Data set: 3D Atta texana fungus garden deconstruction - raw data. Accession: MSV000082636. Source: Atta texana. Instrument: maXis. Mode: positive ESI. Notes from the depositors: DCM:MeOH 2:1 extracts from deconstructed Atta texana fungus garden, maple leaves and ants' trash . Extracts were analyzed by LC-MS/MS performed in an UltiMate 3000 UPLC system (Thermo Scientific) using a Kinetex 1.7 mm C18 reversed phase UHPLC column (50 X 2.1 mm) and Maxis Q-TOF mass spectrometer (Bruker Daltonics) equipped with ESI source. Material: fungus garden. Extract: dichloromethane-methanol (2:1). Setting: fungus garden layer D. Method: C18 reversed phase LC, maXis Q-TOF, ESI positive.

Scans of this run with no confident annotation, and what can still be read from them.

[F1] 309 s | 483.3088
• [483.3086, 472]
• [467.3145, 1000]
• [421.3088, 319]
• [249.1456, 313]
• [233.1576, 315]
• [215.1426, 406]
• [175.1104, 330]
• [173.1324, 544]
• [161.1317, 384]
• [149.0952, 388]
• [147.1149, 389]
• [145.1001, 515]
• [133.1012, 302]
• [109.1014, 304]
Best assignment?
Ion formula C30H43O5+; adduct and structure open. This ion alone may not settle the call.
Fragment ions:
  109.1014 C8H13+
  149.0952 C10H13O+
  161.1317 C12H17+
  173.1324 C13H17+
  215.1426 C15H19O+
  421.3088 C29H41O2+ loss of CH2O3
  483.3086 precursor

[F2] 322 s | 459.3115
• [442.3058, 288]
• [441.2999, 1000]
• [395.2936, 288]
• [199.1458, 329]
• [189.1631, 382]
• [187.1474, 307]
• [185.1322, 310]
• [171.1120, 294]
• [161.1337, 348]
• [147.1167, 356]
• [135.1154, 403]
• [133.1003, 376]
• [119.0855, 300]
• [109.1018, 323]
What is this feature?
Ion formula probably C28H43O5+.
Fragment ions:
  109.1018 C8H13+
  119.0855 C9H11+
  185.1322 C14H17+
  187.1474 C14H19+
  189.1631 C14H21+
  395.2936 C27H39O2+ loss of CH2O2 + H2O
  441.2999 C28H41O4+ loss of H2O

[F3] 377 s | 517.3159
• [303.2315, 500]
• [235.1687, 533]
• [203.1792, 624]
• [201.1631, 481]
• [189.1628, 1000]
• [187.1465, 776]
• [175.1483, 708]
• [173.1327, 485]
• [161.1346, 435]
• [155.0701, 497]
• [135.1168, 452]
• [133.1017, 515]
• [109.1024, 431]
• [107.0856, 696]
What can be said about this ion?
Ion formula probably C30H45O7+.
Fragment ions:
  107.0856 C8H11+
  155.0701 C8H11O3+
  173.1327 C13H17+
  175.1483 C13H19+
  189.1628 C14H21+
  201.1631 C15H21+
  203.1792 C15H23+
  235.1687 C15H23O2+
  303.2315 C20H31O2+

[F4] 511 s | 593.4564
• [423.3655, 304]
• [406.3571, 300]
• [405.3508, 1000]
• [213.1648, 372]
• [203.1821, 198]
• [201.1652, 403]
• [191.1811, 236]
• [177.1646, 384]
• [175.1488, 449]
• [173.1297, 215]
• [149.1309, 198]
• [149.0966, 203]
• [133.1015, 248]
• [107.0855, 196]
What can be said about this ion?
Ion formula probably C39H61O4+.

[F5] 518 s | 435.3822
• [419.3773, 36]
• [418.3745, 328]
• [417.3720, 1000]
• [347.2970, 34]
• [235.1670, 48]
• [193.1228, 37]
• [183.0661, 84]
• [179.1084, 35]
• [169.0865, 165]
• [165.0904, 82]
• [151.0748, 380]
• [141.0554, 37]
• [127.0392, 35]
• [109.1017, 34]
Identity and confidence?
Ion formula probably C28H51O3+.
Fragment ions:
  151.0748 C9H11O2+
  165.0904 C10H13O2+
  169.0865 C9H13O3+
  417.3720 C28H49O2+ loss of H2O

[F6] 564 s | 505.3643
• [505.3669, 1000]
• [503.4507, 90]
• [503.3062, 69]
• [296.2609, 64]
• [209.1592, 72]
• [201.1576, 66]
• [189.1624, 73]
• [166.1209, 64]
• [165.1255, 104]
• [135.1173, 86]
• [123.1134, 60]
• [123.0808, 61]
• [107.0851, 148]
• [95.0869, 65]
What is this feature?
Ion formula C32H50NaO3+; adduct and structure open. This ion alone may not settle the call.

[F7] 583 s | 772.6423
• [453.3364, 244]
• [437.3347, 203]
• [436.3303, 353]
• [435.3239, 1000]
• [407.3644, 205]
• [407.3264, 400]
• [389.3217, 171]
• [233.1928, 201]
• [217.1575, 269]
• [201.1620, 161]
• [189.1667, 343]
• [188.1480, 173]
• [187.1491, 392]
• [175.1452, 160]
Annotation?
Ion formula probably C48H86NO6+. Some main peaks are unassigned, so the spectrum may be mixed.

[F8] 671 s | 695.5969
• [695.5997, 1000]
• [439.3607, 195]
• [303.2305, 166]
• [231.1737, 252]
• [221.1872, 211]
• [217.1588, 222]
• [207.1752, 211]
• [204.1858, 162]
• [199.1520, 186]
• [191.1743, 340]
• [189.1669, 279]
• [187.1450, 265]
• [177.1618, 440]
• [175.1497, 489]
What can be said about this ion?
Ion formula probably C46H79O4+.
